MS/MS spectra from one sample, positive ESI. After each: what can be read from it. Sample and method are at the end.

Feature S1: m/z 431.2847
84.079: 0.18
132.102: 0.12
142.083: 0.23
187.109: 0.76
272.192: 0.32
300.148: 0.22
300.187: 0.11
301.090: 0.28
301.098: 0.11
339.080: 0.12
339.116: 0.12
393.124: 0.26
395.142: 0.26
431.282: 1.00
Not annotated. RT = 357 s

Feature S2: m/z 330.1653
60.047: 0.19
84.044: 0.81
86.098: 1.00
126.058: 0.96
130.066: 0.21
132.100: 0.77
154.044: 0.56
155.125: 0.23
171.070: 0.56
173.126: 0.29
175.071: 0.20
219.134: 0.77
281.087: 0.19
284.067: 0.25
Best ion formula, uncertain: C14H24N3O6+. Some main peaks are unassigned, so the spectrum may be mixed. RT = 361 s

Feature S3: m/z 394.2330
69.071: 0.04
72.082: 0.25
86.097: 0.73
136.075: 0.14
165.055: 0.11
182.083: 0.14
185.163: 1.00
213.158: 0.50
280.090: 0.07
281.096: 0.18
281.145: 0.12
Composition C20H32N3O5+; not identified further. A better scan would help confirm this. RT = 362 s

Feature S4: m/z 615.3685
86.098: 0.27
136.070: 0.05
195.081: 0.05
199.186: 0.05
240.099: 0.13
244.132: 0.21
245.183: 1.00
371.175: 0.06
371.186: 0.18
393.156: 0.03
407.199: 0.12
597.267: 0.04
Best ion formula, uncertain: C28H51N6O9+. A better scan would help confirm this. RT = 363 s

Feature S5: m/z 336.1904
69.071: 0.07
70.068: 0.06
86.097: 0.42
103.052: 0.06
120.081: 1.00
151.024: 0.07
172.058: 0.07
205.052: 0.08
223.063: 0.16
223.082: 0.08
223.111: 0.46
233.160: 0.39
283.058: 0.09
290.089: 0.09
Tentatively Leu-Phe-Gly, CC(C)CC(N)C(=O)NC(Cc1ccccc1)C(=O)NCC(=O)O or a related isomer (C17H25N3O4, [M+H]+). A better scan would help confirm this. RT = 363 s.
Candidates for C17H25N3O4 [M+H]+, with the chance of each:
- 34% Leu-Phe-Gly, CC(C)CC(N)C(=O)NC(Cc1ccccc1)C(=O)NCC(=O)O
- 6% Ile-Phe-Gly, CCC(C)C(N)C(=O)NC(Cc1ccccc1)C(=O)NCC(=O)O
- 60% not listed
Assigned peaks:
- 223.111 = C14H13N3+•
- 120.081 = C8H10N+
- 86.097 = C5H12N+

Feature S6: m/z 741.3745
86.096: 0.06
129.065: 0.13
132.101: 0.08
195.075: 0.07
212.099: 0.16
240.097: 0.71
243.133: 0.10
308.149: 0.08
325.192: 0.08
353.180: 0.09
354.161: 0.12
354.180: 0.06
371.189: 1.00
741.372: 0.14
Possibly a dimer of the ion at 371.189. Low-mass fragments fit 129.065 C5H9N2O2+, 86.096 C5H12N+. RT = 364 s

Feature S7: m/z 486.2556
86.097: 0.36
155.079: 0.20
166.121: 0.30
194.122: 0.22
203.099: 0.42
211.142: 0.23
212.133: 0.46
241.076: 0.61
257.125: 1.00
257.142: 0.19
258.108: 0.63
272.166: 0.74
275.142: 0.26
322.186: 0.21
Best ion formula, uncertain: C21H36N5O8+. This spectrum alone may not be enough to confirm it. RT = 365 s.
Assigned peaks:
- 272.166 = C17H22NO2+
- 258.108 = C10H16N3O5+
- 257.142 = C16H19NO2+•
- 241.076 = C17H9N2+
- 211.142 = C9H17N5O+•
- 166.121 = C8H14N4+•
- 86.097 = C5H12N+

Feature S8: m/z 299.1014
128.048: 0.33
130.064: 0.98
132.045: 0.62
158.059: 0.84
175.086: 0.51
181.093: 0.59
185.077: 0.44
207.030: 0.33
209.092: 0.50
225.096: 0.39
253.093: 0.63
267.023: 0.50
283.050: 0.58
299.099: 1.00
Unassigned. RT = 365 s

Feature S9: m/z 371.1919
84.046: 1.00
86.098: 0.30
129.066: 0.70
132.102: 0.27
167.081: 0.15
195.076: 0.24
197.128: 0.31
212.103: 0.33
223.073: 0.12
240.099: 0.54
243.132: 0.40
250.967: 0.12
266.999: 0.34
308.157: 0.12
Ion C16H27N4O6+, likely [M+H]+ of C16H26N4O6; structure open. RT = 366 s.
Candidates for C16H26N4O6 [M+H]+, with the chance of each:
- 9% CC(C)CC(NC(=O)C(CCC(N)=O)NC(=O)C1CCC(=O)N1)C(=O)O (in silico)
- 3% CCC(C)C(NC(=O)C(CCC(N)=O)NC(=O)C1CCC(=O)N1)C(=O)O (in silico)
- 88% not listed
Assigned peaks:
- 243.132 = C6H19N4O6+
- 240.099 = C10H14N3O4+
- 223.073 = C10H11N2O4+
- 212.103 = C9H14N3O3+
- 197.128 = C10H17N2O2+
- 195.076 = C9H11N2O3+
- 167.081 = C8H11N2O2+
- 132.102 = C6H14NO2+
- 129.066 = C5H9N2O2+

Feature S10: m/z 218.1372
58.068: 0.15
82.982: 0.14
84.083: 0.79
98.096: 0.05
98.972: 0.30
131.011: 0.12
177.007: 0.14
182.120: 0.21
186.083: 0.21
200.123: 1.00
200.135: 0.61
Best ion formula, uncertain: C10H20NO4+. This spectrum alone may not be enough to confirm it. Some main peaks are unassigned, so the spectrum may be mixed. RT = 366 s

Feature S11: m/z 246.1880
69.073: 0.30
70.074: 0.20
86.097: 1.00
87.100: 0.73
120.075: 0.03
Best ion formula, uncertain: C12H25N2O3+. What was isolated is the M+1 isotope of that ion. RT = 366 s

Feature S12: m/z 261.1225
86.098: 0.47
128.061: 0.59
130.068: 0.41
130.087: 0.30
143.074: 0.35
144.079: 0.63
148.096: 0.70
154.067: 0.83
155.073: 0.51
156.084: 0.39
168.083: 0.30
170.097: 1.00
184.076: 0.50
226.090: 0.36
Low-mass fragments fit 170.097 C12H12N+, 130.087 C6H12NO2+. RT = 366 s

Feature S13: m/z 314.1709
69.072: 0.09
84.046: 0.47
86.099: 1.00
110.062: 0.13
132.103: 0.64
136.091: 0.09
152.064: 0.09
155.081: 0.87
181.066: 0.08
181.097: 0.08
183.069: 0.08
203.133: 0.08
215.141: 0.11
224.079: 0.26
Best ion formula, uncertain: C14H24N3O5+. A better scan would help confirm this. RT = 367 s

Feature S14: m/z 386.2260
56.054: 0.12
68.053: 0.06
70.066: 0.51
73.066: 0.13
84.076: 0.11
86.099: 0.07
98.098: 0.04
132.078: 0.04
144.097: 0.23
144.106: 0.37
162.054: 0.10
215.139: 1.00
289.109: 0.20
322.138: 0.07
Composition C18H32N3O6+; not identified further. A better scan would help confirm this. RT = 367 s

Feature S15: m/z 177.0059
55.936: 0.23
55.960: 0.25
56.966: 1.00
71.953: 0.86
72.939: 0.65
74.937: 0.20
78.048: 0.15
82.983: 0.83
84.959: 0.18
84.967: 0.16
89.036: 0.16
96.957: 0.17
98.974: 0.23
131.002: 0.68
Reads as inorganic or metal-containing ion. RT = 367 s

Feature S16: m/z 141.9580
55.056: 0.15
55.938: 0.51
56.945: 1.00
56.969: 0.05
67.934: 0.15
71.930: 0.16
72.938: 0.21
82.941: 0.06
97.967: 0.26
Reads as inorganic or metal-containing ion. RT = 368 s

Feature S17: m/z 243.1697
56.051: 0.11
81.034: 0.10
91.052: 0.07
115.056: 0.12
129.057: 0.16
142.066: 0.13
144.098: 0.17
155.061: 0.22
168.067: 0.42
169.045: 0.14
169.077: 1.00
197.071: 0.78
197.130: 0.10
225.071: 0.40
Composition C12H23N2O3+; not identified further. Another ion of the same compound would help confirm this. Some main peaks are unassigned, so the spectrum may be mixed. RT = 368 s

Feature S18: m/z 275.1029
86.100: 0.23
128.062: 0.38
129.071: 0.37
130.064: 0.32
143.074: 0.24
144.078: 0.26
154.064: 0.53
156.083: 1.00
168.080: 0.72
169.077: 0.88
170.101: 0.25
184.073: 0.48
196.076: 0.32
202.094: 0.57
Low-mass fragments fit 129.071 C10H9+. RT = 369 s

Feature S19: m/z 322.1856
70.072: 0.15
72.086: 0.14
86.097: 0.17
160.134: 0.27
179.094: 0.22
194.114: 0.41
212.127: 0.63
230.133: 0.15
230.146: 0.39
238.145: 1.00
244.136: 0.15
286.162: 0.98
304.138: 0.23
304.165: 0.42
Best ion formula, uncertain: C14H28NO7+. RT = 369 s

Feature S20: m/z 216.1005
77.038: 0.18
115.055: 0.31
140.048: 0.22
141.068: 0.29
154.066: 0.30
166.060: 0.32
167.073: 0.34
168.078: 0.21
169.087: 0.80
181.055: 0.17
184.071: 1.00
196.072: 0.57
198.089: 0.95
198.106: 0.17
Low-mass fragments fit 115.055 C9H7+, 77.038 C6H5+. RT = 369 s

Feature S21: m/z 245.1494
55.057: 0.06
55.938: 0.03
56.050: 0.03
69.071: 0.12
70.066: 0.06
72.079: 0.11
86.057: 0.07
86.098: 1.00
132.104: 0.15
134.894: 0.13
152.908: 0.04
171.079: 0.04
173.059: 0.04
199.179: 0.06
Ion C11H21N2O4+, likely [M+H]+ of C11H20N2O4; structure open. A better scan would help confirm this. RT = 369 s.
Candidates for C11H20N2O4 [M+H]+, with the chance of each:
- 6% CC(C)CC(N)C(=O)N1CC(O)CC1C(=O)O
- 4% isoleucyl-hydroxyproline, CCC(C)C(N)C(=O)N1CC(O)CC1C(=O)O
- 90% not listed
Assigned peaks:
- 86.098 = C5H12N+
- 70.066 = C4H8N+

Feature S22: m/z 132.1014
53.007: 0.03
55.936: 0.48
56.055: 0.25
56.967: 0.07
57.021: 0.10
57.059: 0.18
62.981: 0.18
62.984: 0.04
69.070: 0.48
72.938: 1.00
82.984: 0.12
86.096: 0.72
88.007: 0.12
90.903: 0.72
Composition C6H14NO2+; not identified further. May be an in-source fragment. Some main peaks are unassigned, so the spectrum may be mixed. RT = 370 s

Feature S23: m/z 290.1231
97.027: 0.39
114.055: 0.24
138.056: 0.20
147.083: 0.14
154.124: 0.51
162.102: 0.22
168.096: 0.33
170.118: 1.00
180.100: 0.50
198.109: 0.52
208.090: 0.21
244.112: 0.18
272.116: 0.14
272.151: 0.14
Best ion formula, uncertain: C12H20NO7+. RT = 371 s

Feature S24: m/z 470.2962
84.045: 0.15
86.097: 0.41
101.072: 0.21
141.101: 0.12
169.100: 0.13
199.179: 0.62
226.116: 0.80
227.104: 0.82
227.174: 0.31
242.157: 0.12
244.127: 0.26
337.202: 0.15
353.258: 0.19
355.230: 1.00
Ion C22H40N5O6+, likely [M+H]+ of C22H39N5O6; structure open. RT = 372 s.
Assigned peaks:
- 227.104 = C10H15N2O4+
- 226.116 = C5H16N5O5+
- 101.072 = C4H9N2O+
- 86.097 = C5H12N+
- 84.045 = C4H6NO+

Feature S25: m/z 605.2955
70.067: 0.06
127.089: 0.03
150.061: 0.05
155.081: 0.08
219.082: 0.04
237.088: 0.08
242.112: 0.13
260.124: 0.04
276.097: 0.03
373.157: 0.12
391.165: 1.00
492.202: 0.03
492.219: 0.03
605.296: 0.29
Ion C25H45N6O9S+, likely [M+H]+ of C25H44N6O9S; structure open. RT = 372 s.
Assigned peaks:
- 605.296 = precursor
- 391.165 = C15H27N4O6S+
- 155.081 = C7H11N2O2+

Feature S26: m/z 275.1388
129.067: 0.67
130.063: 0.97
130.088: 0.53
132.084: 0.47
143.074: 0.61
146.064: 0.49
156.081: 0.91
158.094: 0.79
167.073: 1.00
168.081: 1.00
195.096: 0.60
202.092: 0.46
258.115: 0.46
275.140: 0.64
Ion C15H19N2O3+, likely [M+H]+ of C15H18N2O3; structure open. RT = 373 s.
Assigned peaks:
- 275.140 = precursor
- 168.081 = C12H10N+
- 167.073 = C12H9N+•
- 156.081 = C11H10N+
- 143.074 = C10H9N+•
- 129.067 = C5H9N2O2+

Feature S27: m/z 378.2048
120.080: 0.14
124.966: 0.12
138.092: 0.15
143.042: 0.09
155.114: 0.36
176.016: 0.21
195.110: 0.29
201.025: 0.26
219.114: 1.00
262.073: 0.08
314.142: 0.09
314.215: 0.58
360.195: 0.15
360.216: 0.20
Best ion formula, uncertain: C16H32N3O5S+. RT = 373 s

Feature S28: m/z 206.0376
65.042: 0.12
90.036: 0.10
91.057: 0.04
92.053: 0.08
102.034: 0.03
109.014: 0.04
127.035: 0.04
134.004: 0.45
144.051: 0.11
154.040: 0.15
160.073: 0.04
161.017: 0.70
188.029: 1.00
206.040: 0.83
Mass differences fit H2O to 188.029, CH3NO to 161.017. RT = 374 s

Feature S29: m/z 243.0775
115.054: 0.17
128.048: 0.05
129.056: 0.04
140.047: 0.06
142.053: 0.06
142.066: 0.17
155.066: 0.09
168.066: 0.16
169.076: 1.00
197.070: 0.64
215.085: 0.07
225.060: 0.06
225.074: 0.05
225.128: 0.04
Best ion formula, uncertain: C16H12NaO+. Another ion of the same compound would help confirm this. Some main peaks are unassigned, so the spectrum may be mixed. RT = 374 s

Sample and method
Source given for the study: vinegar
Acquired on: Agilent 5977B,  TripleTOF5600
Material: commercial vinegar
Title: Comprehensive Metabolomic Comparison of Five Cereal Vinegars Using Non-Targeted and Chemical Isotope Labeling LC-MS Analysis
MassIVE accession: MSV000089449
